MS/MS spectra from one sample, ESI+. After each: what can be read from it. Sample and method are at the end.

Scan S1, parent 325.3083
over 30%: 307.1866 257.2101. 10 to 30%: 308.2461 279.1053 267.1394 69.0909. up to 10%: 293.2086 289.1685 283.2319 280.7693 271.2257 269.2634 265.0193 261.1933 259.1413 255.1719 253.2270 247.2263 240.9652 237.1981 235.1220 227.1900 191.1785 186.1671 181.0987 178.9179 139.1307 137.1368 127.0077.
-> Tentative composition C21H41O2+. A better scan would help confirm this. Some main peaks are unassigned, so the spectrum may be mixed. RT 33.8 min.

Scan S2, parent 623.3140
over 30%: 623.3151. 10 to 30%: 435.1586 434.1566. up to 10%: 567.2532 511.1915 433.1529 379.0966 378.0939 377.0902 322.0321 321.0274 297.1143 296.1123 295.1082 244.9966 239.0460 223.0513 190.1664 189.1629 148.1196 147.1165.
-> Tentative composition C33H51O7P2+. What was isolated is the M+2 isotope of that ion. RT 35.4 min.

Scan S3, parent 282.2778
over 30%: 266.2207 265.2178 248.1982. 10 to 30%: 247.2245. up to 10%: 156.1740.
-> Tentative composition C18H36NO+. Some main peaks are unassigned, so the spectrum may be mixed. RT 34.8 min.

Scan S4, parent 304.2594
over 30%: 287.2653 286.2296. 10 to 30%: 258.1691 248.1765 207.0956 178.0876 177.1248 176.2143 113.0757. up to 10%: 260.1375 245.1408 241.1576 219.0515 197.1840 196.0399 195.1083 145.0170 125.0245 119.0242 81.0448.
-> Tentative composition C18H35NNaO+. Another ion of the same compound would help confirm this. RT 34.0 min.

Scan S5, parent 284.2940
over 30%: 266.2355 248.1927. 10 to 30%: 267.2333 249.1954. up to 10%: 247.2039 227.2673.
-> Tentative composition C18H38NO+. A better scan would help confirm this. Some main peaks are unassigned, so the spectrum may be mixed. RT 34.1 min.

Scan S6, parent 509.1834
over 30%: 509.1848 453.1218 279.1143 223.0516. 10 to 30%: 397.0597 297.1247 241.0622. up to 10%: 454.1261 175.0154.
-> Reads as metal adduct ion. Confidence 0.66. RT 35.5 min.

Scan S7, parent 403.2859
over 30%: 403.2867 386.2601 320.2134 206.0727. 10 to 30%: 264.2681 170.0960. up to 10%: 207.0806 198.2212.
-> Losses from the precursor: NH3 to 386.2601. Formula candidates: C25H40ClN2+ (score 0.53, explains 100%). The first would be C25H39ClN2 as [M+H]+. Assuming C25H40ClN2+: fragments: 386.2601 C25H37ClN+, 320.2134 C20H31ClN+, 264.2681 C18H34N+, 206.0727 C12H13ClN+, 198.2212 C13H28N+, 170.0960 C12H12N+. RT 34.1 min.

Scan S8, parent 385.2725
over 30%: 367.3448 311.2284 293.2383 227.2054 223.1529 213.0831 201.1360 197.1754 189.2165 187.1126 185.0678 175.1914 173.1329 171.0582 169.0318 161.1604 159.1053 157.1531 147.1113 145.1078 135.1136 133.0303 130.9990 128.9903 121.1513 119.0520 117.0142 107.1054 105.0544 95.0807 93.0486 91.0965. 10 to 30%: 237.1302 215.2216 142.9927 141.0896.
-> Composition C25H37O3+; not identified further. A better scan would help confirm this. Some main peaks are unassigned, so the spectrum may be mixed. RT 34.4 min.

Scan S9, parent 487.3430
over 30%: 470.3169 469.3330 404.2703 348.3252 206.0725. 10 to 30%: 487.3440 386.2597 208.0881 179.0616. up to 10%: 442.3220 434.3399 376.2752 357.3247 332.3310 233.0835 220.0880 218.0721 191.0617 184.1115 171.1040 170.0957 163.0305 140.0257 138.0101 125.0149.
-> Losses from the precursor: NH3 to 470.3169, H2O to 469.3330. Formula candidates: C30H48ClN2O+ (score 0.49, explains 100%). RT 34.2 min.

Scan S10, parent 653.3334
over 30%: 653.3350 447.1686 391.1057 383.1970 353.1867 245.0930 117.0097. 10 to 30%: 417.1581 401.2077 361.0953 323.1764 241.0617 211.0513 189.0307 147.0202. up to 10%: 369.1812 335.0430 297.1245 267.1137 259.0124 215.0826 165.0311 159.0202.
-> Tentative composition C34H55O8P2+. Confidence 0.57. RT 34.5 min.
Peak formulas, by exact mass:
653.3350: C34H55O8P2+ (precursor)
447.1686: C20H33O7P2+
417.1581: C19H31O6P2+
391.1057: C16H25O7P2+
383.1970: C20H32O5P+
369.1812: C19H30O5P+
361.0953: C15H23O6P2+
353.1867: C19H30O4P+
335.0430: C12H17O7P2+
323.1764: C18H28O3P+
297.1245: C15H22O4P+
259.0124: C6H13O7P2+
245.0930: C11H18O4P+
241.0617: C11H14O4P+
211.0513: C10H12O3P+
189.0307: C7H10O4P+
165.0311: C5H10O4P+
159.0202: C6H8O3P+
147.0202: C5H8O3P+

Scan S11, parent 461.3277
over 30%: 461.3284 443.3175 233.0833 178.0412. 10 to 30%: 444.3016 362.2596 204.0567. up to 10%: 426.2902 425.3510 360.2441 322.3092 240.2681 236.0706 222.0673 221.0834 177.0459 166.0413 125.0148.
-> Losses from the precursor: NH3 to 444.3016, H2O to 443.3175. Formula candidates: C28H46ClN2O+ (score 0.35, explains 100%). RT 34.4 min.

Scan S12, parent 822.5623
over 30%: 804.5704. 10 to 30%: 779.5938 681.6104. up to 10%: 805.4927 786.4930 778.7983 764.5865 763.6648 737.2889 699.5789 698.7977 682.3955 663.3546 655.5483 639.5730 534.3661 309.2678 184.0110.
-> Tentative composition C46H81NO9P+. A better scan would help confirm this. Some main peaks are unassigned, so the spectrum may be mixed. RT 34.0 min.

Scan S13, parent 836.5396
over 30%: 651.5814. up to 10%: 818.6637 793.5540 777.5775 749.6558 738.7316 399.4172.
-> Tentative composition C46H79NO10P+. A better scan would help confirm this. RT 34.7 min.

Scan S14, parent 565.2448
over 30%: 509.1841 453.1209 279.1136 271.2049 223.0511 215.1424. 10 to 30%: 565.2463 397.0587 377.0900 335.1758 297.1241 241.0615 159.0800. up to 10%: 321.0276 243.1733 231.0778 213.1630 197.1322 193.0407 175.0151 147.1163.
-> Tentative composition C29H43O7P2+. Confidence 0.58. RT 35.4 min.
Peak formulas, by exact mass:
565.2463: C29H43O7P2+ (precursor)
509.1841: C25H35O7P2+ (loss of C4H8)
453.1209: C21H27O7P2+
397.0587: C17H19O7P2+
377.0900: C15H23O7P2+
335.1758: C19H28O3P+
297.1241: C15H22O4P+
279.1136: C15H20O3P+
271.2049: C19H27O+
243.1733: C17H23O+
241.0615: C11H14O4P+
223.0511: C11H12O3P+
215.1424: C15H19O+
213.1630: C16H21+
175.0151: C6H8O4P+
159.0800: C11H11O+

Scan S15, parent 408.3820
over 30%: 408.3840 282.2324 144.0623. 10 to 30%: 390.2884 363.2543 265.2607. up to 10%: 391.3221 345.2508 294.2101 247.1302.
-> Composition C26H50NO2+; not identified further. A better scan would help confirm this. Some main peaks are unassigned, so the spectrum may be mixed. RT 33.9 min.

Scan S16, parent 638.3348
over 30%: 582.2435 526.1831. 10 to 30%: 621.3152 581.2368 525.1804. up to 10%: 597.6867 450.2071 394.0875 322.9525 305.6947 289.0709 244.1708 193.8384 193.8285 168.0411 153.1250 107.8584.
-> Tentative composition C33H54NO7P2+. Another ion of the same compound would help confirm this. Some main peaks are unassigned, so the spectrum may be mixed. RT 35.2 min.

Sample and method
Organism or sample type: Mus musculus
Instrument: LTQ Orbitrap Velos
Preparation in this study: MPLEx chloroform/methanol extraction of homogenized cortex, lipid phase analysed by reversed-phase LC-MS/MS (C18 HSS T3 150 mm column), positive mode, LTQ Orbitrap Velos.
Material: brain cortex
Method: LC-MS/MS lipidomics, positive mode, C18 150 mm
Extract: MPLEx chloroform/methanol, lipid phase
Treatment: mock (PBS)
Strain: C57BL/6J
Time: 2 days
Dataset: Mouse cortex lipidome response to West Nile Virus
